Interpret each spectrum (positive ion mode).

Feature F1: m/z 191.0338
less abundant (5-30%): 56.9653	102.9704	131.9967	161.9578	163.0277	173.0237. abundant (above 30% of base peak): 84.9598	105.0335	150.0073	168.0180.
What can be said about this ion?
Best ion formula, uncertain: C10H7O4+. Some main peaks are unassigned, so the spectrum may be mixed. Retention 84 s.

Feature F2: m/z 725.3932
less abundant (5-30%): 81.0699 [C6H9+]	83.0492 [C5H7O+]	95.0490 [C6H7O+]	105.0696 [C8H9+]. abundant (above 30% of base peak): 79.0545 [C6H7+]	81.0336 [C5H5O+]	87.0442 [C4H7O2+]	89.0598 [C4H9O2+]	133.0859	725.3942 [C32H62NaO16+ (precursor)].
Annotation?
Likely formula C32H62O16 ([M+Na]+, ion C32H62NaO16+). This ion alone may not settle the call. Estimated probability 0.84. Retention 238 s.

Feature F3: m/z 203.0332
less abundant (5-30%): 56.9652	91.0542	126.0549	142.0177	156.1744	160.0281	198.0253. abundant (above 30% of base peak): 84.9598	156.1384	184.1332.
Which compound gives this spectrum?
Neutral losses: HNCO to 160.0281. Fragments with one fitting formula: 126.0549 C6H8NO2+, 91.0542 C7H7+. Retention 94 s.

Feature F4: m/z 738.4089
low abundance (below 5%): 81.0336	131.0702. less abundant (5-30%): 87.0441 [C4H7O2+]	103.0390 [C4H7O3+]	131.0340 [C5H7O4+]	177.1124	219.0863 [C9H15O6+]. abundant (above 30% of base peak): 73.0287 [C3H5O2+]	89.0598 [C4H9O2+]	133.0859.
Best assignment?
Likely formula C31H60O18 ([M+NH4]+, ion C31H64NO18+). Class: Carboxylic acids and derivatives. Estimated probability 0.80. Retention 211 s.
Candidates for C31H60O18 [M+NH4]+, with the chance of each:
COC(=O)COCCOCCOCCOCCOCCOCCOCCOCCOCCOCCOCCOCCOCCOCC(=O)O: 0.21
O=COCCOCCOCCOCCOCCOCCOCCOCCOCCOCCOCCOCCOCCOCCOCC(=O)O (in silico): 0.06
none of these: 0.73

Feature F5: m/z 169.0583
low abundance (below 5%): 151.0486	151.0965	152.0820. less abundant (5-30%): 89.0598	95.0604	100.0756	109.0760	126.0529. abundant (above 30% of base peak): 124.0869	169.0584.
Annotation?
The ion is C5H10N2NaO3+. This ion alone may not settle the call. Retention 18 s.

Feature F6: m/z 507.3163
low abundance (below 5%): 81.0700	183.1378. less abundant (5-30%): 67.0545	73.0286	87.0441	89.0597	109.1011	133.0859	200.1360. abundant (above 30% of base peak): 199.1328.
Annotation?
Ranked ion formulas (unconfirmed): C25H47O10+, score 0.82. If right, neutral C25H46O10, [M+H]+. Assuming C25H47O10+: assigned ions: 199.1328 C11H19O3+, 109.1011 C8H13+, 89.0597 C4H9O2+, 87.0441 C4H7O2+, 73.0286 C3H5O2+, 67.0545 C5H7+. Retention 258 s.

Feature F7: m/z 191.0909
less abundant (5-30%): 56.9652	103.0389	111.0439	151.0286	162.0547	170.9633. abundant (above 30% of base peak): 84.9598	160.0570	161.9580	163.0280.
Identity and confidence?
Best ion formula, uncertain: C8H15O5+. May be an in-source fragment. Some main peaks are unassigned, so the spectrum may be mixed. Retention 62 s.

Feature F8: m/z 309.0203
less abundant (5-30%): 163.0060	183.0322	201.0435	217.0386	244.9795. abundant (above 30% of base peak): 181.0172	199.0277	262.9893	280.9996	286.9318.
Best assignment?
Probably not a sample metabolite as such: calcium adduct ion, CaC11H13N2O4S+. Estimated probability 0.67. Retention 102 s.

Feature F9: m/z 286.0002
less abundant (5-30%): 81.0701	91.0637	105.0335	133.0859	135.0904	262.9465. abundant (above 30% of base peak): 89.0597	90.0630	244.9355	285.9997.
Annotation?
Fragments with one fitting formula: 81.0701 C6H9+. Retention 79 s.

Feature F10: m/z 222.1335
less abundant (5-30%): 84.9598	103.0390 [C4H7O3+]	138.0551 [C7H8NO2+]	160.0968 [C7H14NO3+]	174.9849	198.9854. abundant (above 30% of base peak): 116.0706 [C5H10NO2+]	145.0496 [C6H9O4+]	176.9805	199.9965.
What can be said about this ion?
Best ion formula, uncertain: C9H20NO5+. Estimated probability 0.82. Retention 28 s.

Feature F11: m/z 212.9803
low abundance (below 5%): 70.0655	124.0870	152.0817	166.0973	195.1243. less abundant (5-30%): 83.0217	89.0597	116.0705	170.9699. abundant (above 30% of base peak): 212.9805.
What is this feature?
Neutral losses: C2H2O to 170.9699. Retention 17 s.

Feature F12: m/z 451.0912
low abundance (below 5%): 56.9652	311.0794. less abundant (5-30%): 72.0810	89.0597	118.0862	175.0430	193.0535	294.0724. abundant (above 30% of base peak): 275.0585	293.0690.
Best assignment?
Neutral losses: C6H8O6 to 275.0585. Fragments with one fitting formula: 118.0862 C5H12NO2+, 89.0597 C4H9O2+, 72.0810 C4H10N+. Ranked ion formulas (unconfirmed): C18H19N4O8S+, score 0.30. Retention 198 s.

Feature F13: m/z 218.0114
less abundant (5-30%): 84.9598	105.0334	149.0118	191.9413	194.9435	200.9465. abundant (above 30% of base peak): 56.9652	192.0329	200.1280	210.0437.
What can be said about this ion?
Probably not a sample metabolite as such: calcium adduct ion, CaC9H8NO3+. Estimated probability 0.51. Retention 73 s.

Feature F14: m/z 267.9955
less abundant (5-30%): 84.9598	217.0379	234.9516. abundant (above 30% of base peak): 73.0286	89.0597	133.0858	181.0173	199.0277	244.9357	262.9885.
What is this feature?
No annotation. Retention 90 s.

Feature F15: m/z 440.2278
low abundance (below 5%): 89.0598	107.0486	133.0647 [C9H9O+]	201.1271 [C14H17O+]	246.1853	380.8678. less abundant (5-30%): 349.1822	422.2175 [C22H32NO7+]	440.2278 [C22H34NO8+ (precursor)]. abundant (above 30% of base peak): 58.0656 [C3H8N+].
Which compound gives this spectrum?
[M+H]+ of C22H33NO8; a weak lead is CN(C)CC(c1ccc(OC2OC(C(=O)O)C(O)C(O)C2O)cc1)C1(O)CCCCC1 or something close to it. Class: Organooxygen compounds. Estimated probability 0.67. Retention 85 s.
Candidates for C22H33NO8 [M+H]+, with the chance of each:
CN(C)CC(c1ccc(OC2OC(C(=O)O)C(O)C(O)C2O)cc1)C1(O)CCCCC1: 0.67
none of these: 0.33

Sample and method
Species: Homo sapiens
Acquired on: Q Exactive
Study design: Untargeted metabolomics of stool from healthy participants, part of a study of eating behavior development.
This injection: method: C18 RP-UHPLC, Q Exactive, positive mode; clinical group: healthy; extract: ethanol-water (9:1); material: stool
Project: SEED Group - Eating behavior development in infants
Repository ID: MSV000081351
